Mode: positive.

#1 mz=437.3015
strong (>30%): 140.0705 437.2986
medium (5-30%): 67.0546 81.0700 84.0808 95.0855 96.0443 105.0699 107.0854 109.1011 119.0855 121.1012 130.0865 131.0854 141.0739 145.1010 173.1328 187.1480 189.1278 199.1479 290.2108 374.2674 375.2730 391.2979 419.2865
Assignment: Ion formula probably C24H41N2O5+. A better scan would help confirm this. Estimated probability 0.73. Retention 4.0 min.
Peaks:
67.0546 C5H7+
81.0700 C6H9+
84.0808 C5H10N+
95.0855 C7H11+
96.0443 C5H6NO+
105.0699 C8H9+
107.0854 C8H11+
109.1011 C8H13+
119.0855 C9H11+
121.1012 C9H13+
131.0854 C10H11+
140.0705 C7H10NO2+
145.1010 C11H13+
173.1328 C13H17+
187.1480 C14H19+
189.1278 C13H17O+
199.1479 C15H19+
290.2108 C18H28NO2+ loss of C6H13NO3
374.2674 C23H36NO3+ loss of CH5NO2
437.2986 C24H41N2O5+ (precursor)

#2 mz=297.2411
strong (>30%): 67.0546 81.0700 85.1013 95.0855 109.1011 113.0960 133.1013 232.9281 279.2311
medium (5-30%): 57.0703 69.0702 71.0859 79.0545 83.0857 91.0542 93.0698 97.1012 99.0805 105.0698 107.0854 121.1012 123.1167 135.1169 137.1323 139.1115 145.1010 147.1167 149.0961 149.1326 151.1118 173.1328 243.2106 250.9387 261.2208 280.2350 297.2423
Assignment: A weak lead: FA 18:1;O2, C18H34O4, [M+H-H2O]+. Estimated probability 0.53. Retention 4.0 min.
Peaks:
57.0703 C4H9+
67.0546 C5H7+
69.0702 C5H9+
71.0859 C5H11+
79.0545 C6H7+
81.0700 C6H9+
83.0857 C6H11+
85.1013 C6H13+
91.0542 C7H7+
93.0698 C7H9+
95.0855 C7H11+
97.1012 C7H13+
99.0805 C6H11O+ loss of C12H22O2
105.0698 C8H9+ loss of C10H24O3
107.0854 C8H11+ loss of C10H22O3
109.1011 C8H13+ loss of C10H20O3
113.0960 C7H13O+ loss of C11H20O2
121.1012 C9H13+ loss of C9H20O3
123.1167 C9H15+ loss of C9H18O3
133.1013 C10H13+ loss of C8H20O3
135.1169 C10H15+ loss of C8H18O3
137.1323 C10H17+ loss of C8H16O3
139.1115 C9H15O+ loss of C9H18O2
145.1010 C11H13+ loss of C7H20O3
147.1167 C11H15+ loss of C7H18O3
149.0961 C10H13O+ loss of C8H20O2
149.1326 C11H17+ loss of C7H16O3
151.1118 C10H15O+ loss of C8H18O2
243.2106 C18H27+ loss of 3 H2O
261.2208 C18H29O+ loss of 2 H2O
279.2311 C18H31O2+ loss of H2O
297.2423 C18H33O3+ (precursor)

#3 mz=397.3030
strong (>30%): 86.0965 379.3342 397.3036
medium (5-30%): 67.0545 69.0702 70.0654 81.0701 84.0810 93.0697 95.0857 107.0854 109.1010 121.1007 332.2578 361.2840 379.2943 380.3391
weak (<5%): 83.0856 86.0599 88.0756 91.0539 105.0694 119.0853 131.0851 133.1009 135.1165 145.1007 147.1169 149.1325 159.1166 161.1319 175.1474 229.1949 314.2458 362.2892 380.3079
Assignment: Ion formula probably C22H41N2O4+. This spectrum alone may not be enough to confirm it. Estimated probability 0.52. Retention 4.0 min.
Peaks:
67.0545 C5H7+
69.0702 C5H9+
70.0654 C4H8N+
81.0701 C6H9+
83.0856 C6H11+
84.0810 C5H10N+
86.0599 C4H8NO+
86.0965 C5H12N+
88.0756 C4H10NO+
91.0539 C7H7+
93.0697 C7H9+
95.0857 C7H11+
105.0694 C8H9+
107.0854 C8H11+
109.1010 C8H13+
119.0853 C9H11+
121.1007 C9H13+
131.0851 C10H11+
133.1009 C10H13+
135.1165 C10H15+
145.1007 C11H13+
147.1169 C11H15+
149.1325 C11H17+
159.1166 C12H15+
161.1319 C12H17+
175.1474 C13H19+
332.2578 C21H34NO2+ loss of CH7NO2
361.2840 C22H37N2O2+ loss of 2 H2O
379.2943 C22H39N2O3+ loss of H2O
397.3036 C22H41N2O4+ (precursor)

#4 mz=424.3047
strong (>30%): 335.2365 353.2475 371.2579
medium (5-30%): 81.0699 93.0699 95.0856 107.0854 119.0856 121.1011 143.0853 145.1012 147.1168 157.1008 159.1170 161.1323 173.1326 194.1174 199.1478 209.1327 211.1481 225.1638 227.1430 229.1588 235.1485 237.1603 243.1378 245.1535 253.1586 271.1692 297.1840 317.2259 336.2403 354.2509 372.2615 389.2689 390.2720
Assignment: Tentatively 7-Ketodeoxycholic acid, CC(CCC(=O)O)C1CCC2C3C(=O)CC4CC(O)CCC4(C)C3CC(O)C12C (C24H38O5, [M+NH4]+). Class: Steroids and steroid derivatives. Estimated probability 0.65. Retention 4.0 min.
Peaks:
81.0699 C6H9+
93.0699 C7H9+
95.0856 C7H11+
107.0854 C8H11+
119.0856 C9H11+
121.1011 C9H13+
143.0853 C11H11+
145.1012 C11H13+
147.1168 C11H15+
157.1008 C12H13+
159.1170 C12H15+
161.1323 C12H17+
173.1326 C13H17+
194.1174 C11H16NO2+
199.1478 C15H19+
209.1327 C16H17+
211.1481 C16H19+
225.1638 C17H21+ loss of C7H21NO5
227.1430 C16H19O+ loss of C8H23NO4
229.1588 C16H21O+ loss of C8H21NO4
335.2365 C24H31O+ loss of H11NO4
353.2475 C24H33O2+ loss of H9NO3
371.2579 C24H35O3+ loss of 2 H2O + NH3
389.2689 C24H37O4+ loss of H2O + NH3
Ranked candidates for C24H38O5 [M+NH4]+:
7-Ketodeoxycholic acid, CC(CCC(=O)O)C1CCC2C3C(=O)CC4CC(O)CCC4(C)C3CC(O)C12C 65%
other 35%

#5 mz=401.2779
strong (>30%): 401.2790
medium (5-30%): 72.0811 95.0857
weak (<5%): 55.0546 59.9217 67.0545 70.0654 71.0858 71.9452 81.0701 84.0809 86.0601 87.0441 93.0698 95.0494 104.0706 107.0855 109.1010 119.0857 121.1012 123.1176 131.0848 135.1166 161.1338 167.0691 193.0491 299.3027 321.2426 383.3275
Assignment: Ion formula probably C22H38N2NaO3+. Another ion of the same compound would help confirm this. Estimated probability 0.70. Retention 4.0 min.
Peaks:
55.0546 C4H7+
67.0545 C5H7+
70.0654 C4H8N+
71.0858 C5H11+
72.0811 C4H10N+
81.0701 C6H9+
84.0809 C5H10N+
86.0601 C4H8NO+
87.0441 C4H7O2+
93.0698 C7H9+
95.0494 C6H7O+
95.0857 C7H11+
104.0706 C4H10NO2+
107.0855 C8H11+
109.1010 C8H13+
119.0857 C9H11+
121.1012 C9H13+
123.1176 C9H15+
131.0848 C10H11+
135.1166 C10H15+
321.2426 C20H33O3+ loss of C2H5N2Na
401.2790 C22H38N2NaO3+ (precursor)

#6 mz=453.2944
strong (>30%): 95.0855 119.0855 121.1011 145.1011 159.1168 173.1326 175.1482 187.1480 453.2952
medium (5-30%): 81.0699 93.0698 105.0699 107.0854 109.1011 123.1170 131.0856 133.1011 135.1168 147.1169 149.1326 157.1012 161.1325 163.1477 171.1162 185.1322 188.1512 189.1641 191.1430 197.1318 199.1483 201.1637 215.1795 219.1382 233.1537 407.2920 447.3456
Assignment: Ion formula probably C27H42NaO4+. Another ion of the same compound would help confirm this. Estimated probability 0.62. Retention 4.0 min.
Peaks:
81.0699 C6H9+
93.0698 C7H9+
95.0855 C7H11+
105.0699 C8H9+
107.0854 C8H11+
109.1011 C8H13+
119.0855 C9H11+
121.1011 C9H13+
123.1170 C9H15+
131.0856 C10H11+
133.1011 C10H13+
135.1168 C10H15+
145.1011 C11H13+
147.1169 C11H15+
149.1326 C11H17+
157.1012 C12H13+
159.1168 C12H15+
161.1325 C12H17+
163.1477 C12H19+
171.1162 C13H15+
173.1326 C13H17+
175.1482 C13H19+
185.1322 C14H17+
187.1480 C14H19+
189.1641 C14H21+
191.1430 C13H19O+
197.1318 C15H17+
199.1483 C15H19+
201.1637 C15H21+
215.1795 C16H23+
219.1382 C14H19O2+
233.1537 C15H21O2+
407.2920 C26H40NaO2+ loss of CH2O2
453.2952 C27H42NaO4+ (precursor)

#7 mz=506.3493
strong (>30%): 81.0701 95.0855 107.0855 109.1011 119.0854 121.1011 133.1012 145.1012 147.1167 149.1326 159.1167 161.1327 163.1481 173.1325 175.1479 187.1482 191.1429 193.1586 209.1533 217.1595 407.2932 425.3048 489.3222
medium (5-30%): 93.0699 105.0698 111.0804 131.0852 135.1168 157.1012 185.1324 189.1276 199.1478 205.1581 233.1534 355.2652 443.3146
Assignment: C29H48NO6+; most likely C29H44O6 as [M+NH4]+. No structure assigned. A better scan would help confirm this. Estimated probability 0.77. Retention 4.0 min.
Peaks:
81.0701 C6H9+
93.0699 C7H9+
95.0855 C7H11+
105.0698 C8H9+
107.0855 C8H11+
109.1011 C8H13+
111.0804 C7H11O+
119.0854 C9H11+
121.1011 C9H13+
131.0852 C10H11+
133.1012 C10H13+
135.1168 C10H15+
145.1012 C11H13+
147.1167 C11H15+
149.1326 C11H17+
157.1012 C12H13+
159.1167 C12H15+
161.1327 C12H17+
163.1481 C12H19+
173.1325 C13H17+
175.1479 C13H19+
185.1324 C14H17+
187.1482 C14H19+
189.1276 C13H17O+
191.1429 C13H19O+
193.1586 C13H21O+
199.1478 C15H19+
205.1581 C14H21O+
209.1533 C13H21O2+
217.1595 C15H21O+
233.1534 C15H21O2+
355.2652 C24H35O2+ loss of C5H13NO4
407.2932 C28H39O2+ loss of CH9NO4
425.3048 C28H41O3+ loss of CH7NO3
443.3146 C28H43O4+ loss of CH5NO2
489.3222 C29H45O6+ loss of NH3

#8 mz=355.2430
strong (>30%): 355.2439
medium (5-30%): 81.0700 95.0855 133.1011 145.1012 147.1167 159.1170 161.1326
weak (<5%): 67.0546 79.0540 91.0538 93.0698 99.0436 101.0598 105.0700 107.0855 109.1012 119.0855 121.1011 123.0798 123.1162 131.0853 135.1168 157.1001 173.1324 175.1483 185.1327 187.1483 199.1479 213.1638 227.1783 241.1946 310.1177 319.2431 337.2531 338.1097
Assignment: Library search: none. No formula scored well. Fragments with one fitting formula: 173.1324 C13H17+, 161.1326 C12H17+, 159.1170 C12H15+, 147.1167 C11H15+, 145.1012 C11H13+, 135.1168 C10H15+, 133.1011 C10H13+, 131.0853 C10H11+, 123.1162 C9H15+, 121.1011 C9H13+, 119.0855 C9H11+, 109.1012 C8H13+, 107.0855 C8H11+, 105.0700 C8H9+, 95.0855 C7H11+, 93.0698 C7H9+, 91.0538 C7H7+, 81.0700 C6H9+, 79.0540 C6H7+, 67.0546 C5H7+. Possible markers: 91.0538 (benzyl or tropylium). Retention 4.0 min.

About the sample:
Organism or sample type: Mus musculus
Acquired on: Q Exactive
Study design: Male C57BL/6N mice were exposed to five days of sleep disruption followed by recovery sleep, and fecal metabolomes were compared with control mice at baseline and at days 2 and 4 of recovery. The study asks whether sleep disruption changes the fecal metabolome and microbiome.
Strain: C57BL/6N
Method: C18 UHPLC, Q Exactive, positive mode
Material: feces
Dataset: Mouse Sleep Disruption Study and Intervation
